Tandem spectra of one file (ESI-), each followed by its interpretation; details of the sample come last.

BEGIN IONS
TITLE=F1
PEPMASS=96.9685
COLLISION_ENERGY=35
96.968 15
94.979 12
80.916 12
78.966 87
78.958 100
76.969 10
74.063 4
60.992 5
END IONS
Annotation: Likely inorganic or metal-containing ion. tR 13.0 min.

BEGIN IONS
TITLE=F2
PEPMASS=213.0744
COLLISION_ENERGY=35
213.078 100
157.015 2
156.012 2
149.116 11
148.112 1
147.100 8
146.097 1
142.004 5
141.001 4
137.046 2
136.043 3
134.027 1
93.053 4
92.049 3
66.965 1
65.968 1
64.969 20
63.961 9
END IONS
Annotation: Small ions: 92.049 C6H6N-. Formula: undetermined. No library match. The spectrum may be mixed. tR 13.0 min.

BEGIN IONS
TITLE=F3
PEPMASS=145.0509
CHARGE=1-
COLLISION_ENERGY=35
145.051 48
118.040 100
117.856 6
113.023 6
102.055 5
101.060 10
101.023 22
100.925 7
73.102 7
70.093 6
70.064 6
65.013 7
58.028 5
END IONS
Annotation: Mass differences fit HCN to 118.040. Small ions: 118.040 C6H4N3-, 113.023 C5H5O3-, 101.060 C5H9O2-, 101.023 C4H5O3-. Formula: undetermined. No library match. tR 13.0 min.

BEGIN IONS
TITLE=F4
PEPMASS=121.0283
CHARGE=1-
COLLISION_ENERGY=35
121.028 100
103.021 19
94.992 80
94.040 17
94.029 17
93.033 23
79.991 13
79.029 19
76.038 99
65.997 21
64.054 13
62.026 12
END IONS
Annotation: Small ions: 79.029 C4H3N2-. Formula: undetermined. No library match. The spectrum may be mixed. tR 13.0 min.

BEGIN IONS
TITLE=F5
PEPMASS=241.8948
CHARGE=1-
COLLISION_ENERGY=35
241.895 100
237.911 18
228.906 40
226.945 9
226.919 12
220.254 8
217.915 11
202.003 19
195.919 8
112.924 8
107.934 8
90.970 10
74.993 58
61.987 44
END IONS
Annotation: Likely inorganic or metal-containing ion. tR 13.0 min.

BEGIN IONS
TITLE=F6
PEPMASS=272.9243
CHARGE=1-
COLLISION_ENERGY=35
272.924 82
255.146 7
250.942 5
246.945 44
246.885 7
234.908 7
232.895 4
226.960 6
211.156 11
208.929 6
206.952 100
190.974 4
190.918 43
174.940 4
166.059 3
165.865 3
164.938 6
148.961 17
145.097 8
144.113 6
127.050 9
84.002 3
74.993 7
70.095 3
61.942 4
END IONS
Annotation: Likely inorganic or metal-containing ion. tR 13.1 min.

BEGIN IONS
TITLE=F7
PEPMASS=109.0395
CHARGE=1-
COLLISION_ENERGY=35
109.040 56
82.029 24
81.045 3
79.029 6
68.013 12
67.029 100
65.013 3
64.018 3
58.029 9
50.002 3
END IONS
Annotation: Mass differences fit HCN to 82.029, C2H2O to 67.029. Small ions: 82.029 C4H4NO-, 79.029 C4H3N2-, 68.013 C3H2NO-, 67.029 C3H3N2-. Formula: undetermined. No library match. tR 12.9 min.

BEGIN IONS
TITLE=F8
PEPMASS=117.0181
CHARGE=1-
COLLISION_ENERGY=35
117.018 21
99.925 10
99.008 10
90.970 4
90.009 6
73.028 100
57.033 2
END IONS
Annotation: Mass differences fit CO2 to 73.028. Small ions: 99.008 C4H3O3-, 73.028 C3H5O2-. Formula: undetermined. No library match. tR 13.0 min.

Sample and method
Acquired on: Q Exactive
Sample metadata: setting: Puget Sound seawater, 8 m depth, summer; latitude and longitude as deposited: 48.15 N, 123.01 W; method: HILIC negative mode DDA; treatment: 13C7,15N-labelled homarine; time: 12 hours; dose: 90 nM; material: marine particulate matter on filter
Project: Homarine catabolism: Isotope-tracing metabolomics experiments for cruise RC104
